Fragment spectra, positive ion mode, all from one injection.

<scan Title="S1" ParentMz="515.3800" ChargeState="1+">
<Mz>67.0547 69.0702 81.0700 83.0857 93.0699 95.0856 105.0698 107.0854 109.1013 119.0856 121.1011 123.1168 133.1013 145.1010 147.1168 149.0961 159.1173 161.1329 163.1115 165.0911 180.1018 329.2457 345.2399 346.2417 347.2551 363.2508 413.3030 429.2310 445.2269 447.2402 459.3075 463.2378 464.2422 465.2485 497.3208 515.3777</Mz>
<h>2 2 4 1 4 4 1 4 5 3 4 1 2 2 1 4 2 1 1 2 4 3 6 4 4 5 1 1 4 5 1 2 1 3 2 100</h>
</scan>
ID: Small ions: 161.1329 C12H17+, 159.1173 C12H15+, 147.1168 C11H15+, 145.1010 C11H13+, 123.1168 C9H15+, 119.0856 C9H11+, 109.1013 C8H13+, 107.0854 C8H11+, 105.0698 C8H9+, 95.0856 C7H11+, 93.0699 C7H9+, 83.0857 C6H11+, 81.0700 C6H9+, 69.0702 C5H9+, 67.0547 C5H7+. Elutes at 4.7 min.

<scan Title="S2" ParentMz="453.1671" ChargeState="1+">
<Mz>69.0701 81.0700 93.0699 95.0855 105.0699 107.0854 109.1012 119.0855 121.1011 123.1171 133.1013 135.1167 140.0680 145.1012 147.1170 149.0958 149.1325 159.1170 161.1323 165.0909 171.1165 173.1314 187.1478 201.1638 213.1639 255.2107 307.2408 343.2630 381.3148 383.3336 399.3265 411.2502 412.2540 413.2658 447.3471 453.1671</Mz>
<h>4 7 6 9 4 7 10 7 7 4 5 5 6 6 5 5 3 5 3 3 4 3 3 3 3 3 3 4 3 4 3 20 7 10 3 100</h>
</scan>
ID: Best ion formula, uncertain: C24H30KO6+. Estimated probability 0.66. Elutes at 4.8 min.
Annotated peaks: 69.0701 C5H9+ | 81.0700 C6H9+ | 93.0699 C7H9+ | 95.0855 C7H11+ | 105.0699 C8H9+ | 107.0854 C8H11+ | 109.1012 C8H13+ | 119.0855 C9H11+ | 123.1171 C9H15+ | 135.1167 C10H15+ | 145.1012 C11H13+ | 147.1170 C11H15+ | 149.0958 C10H13O+ | 149.1325 C11H17+ | 159.1170 C12H15+ | 161.1323 C12H17+ | 165.0909 C10H13O2+ | 171.1165 C13H15+ | 173.1314 C13H17+ | 187.1478 C14H19+ | 201.1638 C15H21+ | 213.1639 C16H21+ | 255.2107 C19H27+ (loss of C5H3KO6) | 453.1671 C24H30KO6+ precursor

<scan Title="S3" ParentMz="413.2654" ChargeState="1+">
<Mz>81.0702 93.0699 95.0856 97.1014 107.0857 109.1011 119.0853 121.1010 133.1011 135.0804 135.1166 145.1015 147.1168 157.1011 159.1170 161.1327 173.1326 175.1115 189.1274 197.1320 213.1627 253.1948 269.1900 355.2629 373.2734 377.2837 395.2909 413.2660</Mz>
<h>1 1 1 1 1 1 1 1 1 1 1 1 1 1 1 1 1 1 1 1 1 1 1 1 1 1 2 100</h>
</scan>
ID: C24H38NaO4+; most likely C24H38O4 as [M+Na]+. No structure assigned. Estimated probability 0.75. Elutes at 4.8 min.
Ranked candidates for C24H38O4 [M+Na]+: CC(CCC(=O)O)C1CCC2C3CC(=O)C4CC(O)CCC4(C)C3CCC12C 0.09 | 3a,7k-chenodeoxy-cholic-acid, CC(CCC(=O)O)C1CCC2C3C(=O)CC4CC(O)CCC4(C)C3CCC12C 0.08 | something else 0.83
Annotated peaks: 81.0702 C6H9+ | 93.0699 C7H9+ | 95.0856 C7H11+ | 97.1014 C7H13+ | 107.0857 C8H11+ | 109.1011 C8H13+ | 119.0853 C9H11+ | 135.0804 C9H11O+ | 135.1166 C10H15+ | 145.1015 C11H13+ | 147.1168 C11H15+ | 157.1011 C12H13+ | 159.1170 C12H15+ | 161.1327 C12H17+ | 173.1326 C13H17+ | 175.1115 C12H15O+ | 189.1274 C13H17O+ | 197.1320 C15H17+ | 213.1627 C16H21+ | 253.1948 C19H25+ (loss of C5H13NaO4) | 269.1900 C19H25O+ (loss of C5H13NaO3) | 355.2629 C24H35O2+ (loss of H3NaO2) | 413.2660 C24H38NaO4+ precursor

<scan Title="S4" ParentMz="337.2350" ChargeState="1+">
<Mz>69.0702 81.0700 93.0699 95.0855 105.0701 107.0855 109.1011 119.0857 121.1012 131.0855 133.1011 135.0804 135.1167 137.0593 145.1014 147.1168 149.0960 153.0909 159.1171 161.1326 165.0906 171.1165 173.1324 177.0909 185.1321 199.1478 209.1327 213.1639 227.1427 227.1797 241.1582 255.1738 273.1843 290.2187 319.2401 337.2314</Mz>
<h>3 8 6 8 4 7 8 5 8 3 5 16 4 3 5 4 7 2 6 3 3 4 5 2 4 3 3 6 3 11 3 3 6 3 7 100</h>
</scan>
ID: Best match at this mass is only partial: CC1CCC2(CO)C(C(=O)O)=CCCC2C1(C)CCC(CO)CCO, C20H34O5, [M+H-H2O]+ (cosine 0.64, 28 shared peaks). Small ions: 135.1167 C10H15+, 131.0855 C10H11+, 119.0857 C9H11+, 109.1011 C8H13+, 107.0855 C8H11+, 105.0701 C8H9+, 95.0855 C7H11+, 93.0699 C7H9+, 81.0700 C6H9+, 69.0702 C5H9+. Elutes at 4.8 min.

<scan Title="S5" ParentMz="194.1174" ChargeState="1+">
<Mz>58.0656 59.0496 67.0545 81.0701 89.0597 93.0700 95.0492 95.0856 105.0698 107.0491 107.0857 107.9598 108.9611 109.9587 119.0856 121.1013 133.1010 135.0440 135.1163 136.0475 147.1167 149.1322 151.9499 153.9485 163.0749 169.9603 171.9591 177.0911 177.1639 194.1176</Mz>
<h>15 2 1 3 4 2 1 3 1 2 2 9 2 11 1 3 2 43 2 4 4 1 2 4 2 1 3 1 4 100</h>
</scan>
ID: C11H16NO2+; most likely C11H15NO2 as [M+H]+. No structure assigned. Estimated probability 0.88. Elutes at 4.7 min.
Annotated peaks: 58.0656 C3H8N+ (loss of C8H8O2) | 59.0496 C3H7O+ (loss of C8H9NO) | 81.0701 C6H9+ (loss of C5H7NO2) | 93.0700 C7H9+ (loss of C4H7NO2) | 95.0856 C7H11+ (loss of C4H5NO2) | 107.0857 C8H11+ (loss of C3H5NO2) | 135.0440 C8H7O2+ (loss of C3H9N) | 135.1163 C10H15+ (loss of CHNO2) | 194.1176 C11H16NO2+ precursor

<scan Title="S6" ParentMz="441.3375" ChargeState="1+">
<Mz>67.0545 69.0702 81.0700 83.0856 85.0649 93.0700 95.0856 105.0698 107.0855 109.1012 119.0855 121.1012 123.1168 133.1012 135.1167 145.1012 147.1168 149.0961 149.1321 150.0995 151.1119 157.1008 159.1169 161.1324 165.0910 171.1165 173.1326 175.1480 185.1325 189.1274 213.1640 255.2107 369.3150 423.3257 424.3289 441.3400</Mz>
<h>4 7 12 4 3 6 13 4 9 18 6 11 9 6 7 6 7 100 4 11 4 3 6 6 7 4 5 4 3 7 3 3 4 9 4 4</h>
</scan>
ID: The ion is C29H45O3+. This scan alone may not settle the call. Estimated probability 0.96. Elutes at 4.9 min.
Annotated peaks: 69.0702 C5H9+ | 81.0700 C6H9+ | 93.0700 C7H9+ | 95.0856 C7H11+ | 107.0855 C8H11+ | 109.1012 C8H13+ | 119.0855 C9H11+ | 123.1168 C9H15+ | 135.1167 C10H15+ | 145.1012 C11H13+ | 147.1168 C11H15+ | 149.0961 C10H13O+ | 159.1169 C12H15+ | 161.1324 C12H17+ | 165.0910 C10H13O2+ | 173.1326 C13H17+ | 189.1274 C13H17O+ | 423.3257 C29H43O2+ (loss of H2O) | 441.3400 C29H45O3+ precursor

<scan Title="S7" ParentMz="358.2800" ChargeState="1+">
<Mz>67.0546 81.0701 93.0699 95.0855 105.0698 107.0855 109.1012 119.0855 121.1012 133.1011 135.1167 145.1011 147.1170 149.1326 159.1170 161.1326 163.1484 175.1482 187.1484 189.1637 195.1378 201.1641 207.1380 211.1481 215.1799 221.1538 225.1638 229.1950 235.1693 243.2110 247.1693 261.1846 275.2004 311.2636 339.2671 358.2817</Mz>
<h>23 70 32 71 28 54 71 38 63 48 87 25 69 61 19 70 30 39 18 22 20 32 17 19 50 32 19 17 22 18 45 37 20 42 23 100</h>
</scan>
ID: Small ions: 149.1326 C11H17+, 147.1170 C11H15+, 145.1011 C11H13+, 135.1167 C10H15+, 119.0855 C9H11+, 109.1012 C8H13+, 107.0855 C8H11+, 105.0698 C8H9+, 95.0855 C7H11+, 93.0699 C7H9+, 81.0701 C6H9+, 67.0546 C5H7+. Elutes at 4.7 min.

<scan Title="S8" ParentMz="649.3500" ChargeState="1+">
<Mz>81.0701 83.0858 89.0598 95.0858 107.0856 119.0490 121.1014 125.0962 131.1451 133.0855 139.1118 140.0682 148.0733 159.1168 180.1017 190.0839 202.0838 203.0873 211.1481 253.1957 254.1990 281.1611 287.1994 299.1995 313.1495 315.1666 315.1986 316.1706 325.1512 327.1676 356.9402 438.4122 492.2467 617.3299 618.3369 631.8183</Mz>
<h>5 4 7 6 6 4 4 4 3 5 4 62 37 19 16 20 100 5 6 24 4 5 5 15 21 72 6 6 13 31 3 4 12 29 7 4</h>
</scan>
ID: Small ions: 159.1168 C12H15+, 107.0856 C8H11+, 95.0858 C7H11+, 89.0598 C4H9O2+, 81.0701 C6H9+. Elutes at 4.7 min.

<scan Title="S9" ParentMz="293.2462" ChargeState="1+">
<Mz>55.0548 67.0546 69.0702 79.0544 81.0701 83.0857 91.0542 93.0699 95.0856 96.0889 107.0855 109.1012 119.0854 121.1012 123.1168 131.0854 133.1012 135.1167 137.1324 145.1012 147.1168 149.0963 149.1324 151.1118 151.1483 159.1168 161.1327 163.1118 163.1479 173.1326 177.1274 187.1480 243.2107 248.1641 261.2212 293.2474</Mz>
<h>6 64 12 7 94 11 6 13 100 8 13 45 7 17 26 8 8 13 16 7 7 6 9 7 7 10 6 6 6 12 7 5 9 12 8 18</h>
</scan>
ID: Tentatively the lipid FA 18:3 methyl ester (C19H32O2, [M+H]+). Estimated probability 0.84. Elutes at 4.8 min.
Annotated peaks: 55.0548 C4H7+ | 67.0546 C5H7+ | 69.0702 C5H9+ | 79.0544 C6H7+ | 81.0701 C6H9+ | 83.0857 C6H11+ | 91.0542 C7H7+ | 93.0699 C7H9+ | 95.0856 C7H11+ (loss of C12H22O2) | 107.0855 C8H11+ (loss of C11H22O2) | 109.1012 C8H13+ (loss of C11H20O2) | 119.0854 C9H11+ (loss of C10H22O2) | 123.1168 C9H15+ (loss of C10H18O2) | 131.0854 C10H11+ (loss of C9H22O2) | 135.1167 C10H15+ (loss of C9H18O2) | 137.1324 C10H17+ (loss of C9H16O2) | 145.1012 C11H13+ (loss of C8H20O2) | 147.1168 C11H15+ (loss of C8H18O2) | 149.0963 C10H13O+ (loss of C9H20O) | 149.1324 C11H17+ (loss of C8H16O2) | 151.1118 C10H15O+ (loss of C9H18O) | 151.1483 C11H19+ (loss of C8H14O2) | 159.1168 C12H15+ (loss of C7H18O2) | 161.1327 C12H17+ (loss of C7H16O2) | 163.1118 C11H15O+ (loss of C8H18O) | 163.1479 C12H19+ (loss of C7H14O2) | 177.1274 C12H17O+ (loss of C7H16O) | 243.2107 C18H27+ (loss of CH6O2) | 261.2212 C18H29O+ (loss of CH4O) | 293.2474 C19H33O2+ precursor

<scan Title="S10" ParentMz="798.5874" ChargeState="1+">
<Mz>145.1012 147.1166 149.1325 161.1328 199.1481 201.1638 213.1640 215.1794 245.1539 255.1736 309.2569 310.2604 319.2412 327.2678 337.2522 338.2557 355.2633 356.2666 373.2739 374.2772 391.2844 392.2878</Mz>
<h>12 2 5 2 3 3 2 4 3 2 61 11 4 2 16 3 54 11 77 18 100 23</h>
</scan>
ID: [2M+NH4]+ of C24H38O4; probably 12-Ketolithocholic acid, CC(CCC(=O)O)C1CCC2C3CCC4CC(O)CCC4(C)C3CC(=O)C12C or a near isomer. Likely class: Steroids and steroid derivatives. Another ion of the same compound would help confirm this. Estimated probability 0.78. Elutes at 4.7 min.
Annotated peaks: 145.1012 C11H13+ | 149.1325 C11H17+ | 215.1794 C16H23+ | 309.2569 C23H33+ | 319.2412 C24H31+ | 337.2522 C24H33O+ | 355.2633 C24H35O2+ | 373.2739 C24H37O3+ | 391.2844 C24H39O4+

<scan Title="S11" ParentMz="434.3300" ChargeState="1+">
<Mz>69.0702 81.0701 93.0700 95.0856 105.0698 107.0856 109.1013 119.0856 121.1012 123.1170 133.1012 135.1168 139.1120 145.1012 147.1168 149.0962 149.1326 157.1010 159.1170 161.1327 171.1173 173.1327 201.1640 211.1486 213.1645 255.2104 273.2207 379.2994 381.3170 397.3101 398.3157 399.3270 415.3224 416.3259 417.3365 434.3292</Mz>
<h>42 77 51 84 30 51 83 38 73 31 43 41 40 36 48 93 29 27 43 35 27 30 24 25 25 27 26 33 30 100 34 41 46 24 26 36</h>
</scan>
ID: Best ion formula, uncertain: C26H44NO4+. Estimated probability 0.78. Elutes at 4.8 min.
Annotated peaks: 69.0702 C5H9+ | 81.0701 C6H9+ | 93.0700 C7H9+ | 95.0856 C7H11+ | 105.0698 C8H9+ | 107.0856 C8H11+ | 109.1013 C8H13+ | 119.0856 C9H11+ | 123.1170 C9H15+ | 135.1168 C10H15+ | 139.1120 C9H15O+ | 145.1012 C11H13+ | 147.1168 C11H15+ | 149.0962 C10H13O+ | 149.1326 C11H17+ | 157.1010 C12H13+ | 159.1170 C12H15+ | 161.1327 C12H17+ | 171.1173 C13H15+ | 173.1327 C13H17+ | 201.1640 C15H21+ | 211.1486 C16H19+ | 213.1645 C16H21+ | 255.2104 C19H27+ (loss of C7H17NO4) | 273.2207 C19H29O+ (loss of C7H15NO3) | 434.3292 C26H44NO4+ precursor

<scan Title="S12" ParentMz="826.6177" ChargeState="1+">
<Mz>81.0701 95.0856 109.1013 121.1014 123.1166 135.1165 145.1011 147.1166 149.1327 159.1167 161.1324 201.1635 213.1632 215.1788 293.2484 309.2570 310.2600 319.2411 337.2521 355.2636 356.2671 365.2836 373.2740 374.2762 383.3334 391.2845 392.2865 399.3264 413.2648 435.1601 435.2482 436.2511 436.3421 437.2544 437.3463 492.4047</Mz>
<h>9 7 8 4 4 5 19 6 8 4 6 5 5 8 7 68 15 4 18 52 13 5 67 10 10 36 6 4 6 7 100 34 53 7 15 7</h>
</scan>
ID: The ion is C50H84NO8+. Another ion of the same compound would help confirm this. Estimated probability 0.95. Elutes at 4.7 min.
Annotated peaks: 81.0701 C6H9+ | 95.0856 C7H11+ | 109.1013 C8H13+ | 123.1166 C9H15+ | 135.1165 C10H15+ | 145.1011 C11H13+ | 147.1166 C11H15+ | 149.1327 C11H17+ | 159.1167 C12H15+ | 161.1324 C12H17+ | 201.1635 C15H21+ | 213.1632 C16H21+ | 215.1788 C16H23+ | 293.2484 C19H33O2+ | 309.2570 C23H33+ | 319.2411 C24H31+ | 337.2521 C24H33O+ | 355.2636 C24H35O2+ | 365.2836 C26H37O+ | 373.2740 C24H37O3+ | 391.2845 C24H39O4+ | 436.3421 C26H46NO4+ | 492.4047 C30H54NO4+

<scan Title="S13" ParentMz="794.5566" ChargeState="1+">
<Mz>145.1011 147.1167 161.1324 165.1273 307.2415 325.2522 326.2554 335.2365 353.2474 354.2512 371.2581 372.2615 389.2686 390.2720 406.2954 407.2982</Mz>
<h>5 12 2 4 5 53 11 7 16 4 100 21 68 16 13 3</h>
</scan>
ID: Tentatively 3,12-Diketocholanic acid, CC(CCC(=O)O)C1CCC2C3CCC4CC(=O)CCC4(C)C3CC(=O)C12C (C24H36O4, [2M+NH4]+). Likely class: Steroids and steroid derivatives. Another ion of the same compound would help confirm this. Estimated probability 0.58. Elutes at 4.8 min.
Annotated peaks: 145.1011 C11H13+ | 147.1167 C11H15+ | 307.2415 C23H31+ | 325.2522 C23H33O+ | 335.2365 C24H31O+ | 353.2474 C24H33O2+ | 371.2581 C24H35O3+ | 389.2686 C24H37O4+ | 406.2954 C24H40NO4+

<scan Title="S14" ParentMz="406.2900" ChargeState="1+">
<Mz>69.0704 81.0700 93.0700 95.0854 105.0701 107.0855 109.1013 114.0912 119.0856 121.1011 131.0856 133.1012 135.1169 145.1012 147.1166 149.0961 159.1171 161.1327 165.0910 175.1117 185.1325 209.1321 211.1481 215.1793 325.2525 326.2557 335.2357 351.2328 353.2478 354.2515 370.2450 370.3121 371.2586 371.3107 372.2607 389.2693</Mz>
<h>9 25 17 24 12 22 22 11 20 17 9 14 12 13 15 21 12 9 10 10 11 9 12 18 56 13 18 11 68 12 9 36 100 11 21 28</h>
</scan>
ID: Neutral losses: HCl to 370.3121. Small ions: 161.1327 C12H17+, 159.1171 C12H15+, 147.1166 C11H15+, 145.1012 C11H13+, 135.1169 C10H15+, 131.0856 C10H11+, 119.0856 C9H11+, 109.1013 C8H13+, 107.0855 C8H11+, 105.0701 C8H9+, 95.0854 C7H11+, 93.0700 C7H9+, 81.0700 C6H9+, 69.0704 C5H9+. Elutes at 4.7 min.

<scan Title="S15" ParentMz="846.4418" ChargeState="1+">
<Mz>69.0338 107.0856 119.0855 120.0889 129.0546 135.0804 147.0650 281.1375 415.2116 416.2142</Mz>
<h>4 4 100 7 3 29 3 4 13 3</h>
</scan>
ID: Best ion formula, uncertain: C48H64NO12+. Another ion of the same compound would help confirm this. Estimated probability 0.71. Elutes at 4.9 min.
Annotated peaks: 69.0338 C4H5O+ | 119.0855 C9H11+ | 135.0804 C9H11O+ | 281.1375 C15H21O5+ | 415.2116 C24H31O6+

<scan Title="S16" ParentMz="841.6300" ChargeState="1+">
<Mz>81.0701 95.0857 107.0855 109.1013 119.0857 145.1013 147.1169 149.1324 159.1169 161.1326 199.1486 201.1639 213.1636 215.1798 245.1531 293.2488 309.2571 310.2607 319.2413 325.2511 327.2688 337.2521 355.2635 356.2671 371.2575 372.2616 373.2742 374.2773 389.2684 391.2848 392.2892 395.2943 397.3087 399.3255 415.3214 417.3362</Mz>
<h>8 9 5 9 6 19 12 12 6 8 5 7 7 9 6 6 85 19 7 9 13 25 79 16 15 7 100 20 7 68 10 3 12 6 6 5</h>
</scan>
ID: Small ions: 161.1326 C12H17+, 159.1169 C12H15+, 149.1324 C11H17+, 147.1169 C11H15+, 145.1013 C11H13+, 119.0857 C9H11+, 109.1013 C8H13+, 107.0855 C8H11+, 95.0857 C7H11+, 81.0701 C6H9+. Elutes at 4.8 min.

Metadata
Species: Rattus norvegicus
Instrument: Q Exactive
Run details: material: feces
Study: ONR RatStudy
Keywords: Sleep Deprivation
